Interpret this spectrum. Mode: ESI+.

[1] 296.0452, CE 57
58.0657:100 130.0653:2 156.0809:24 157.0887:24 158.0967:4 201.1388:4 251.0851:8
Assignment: By mass alone: 58.0657 C3H8N+. Formula: undetermined. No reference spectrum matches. The spectrum may be mixed. Retention time: 1.5 min.

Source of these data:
Instrument: Thermo Q Exactive HF hybrid Orbitrap
Treatment: Sumatriptansuccinate
Dose: 20 µM
Material: bacterial growth medium
Run type: medium control
Medium: Brain Heart Infusion
Project: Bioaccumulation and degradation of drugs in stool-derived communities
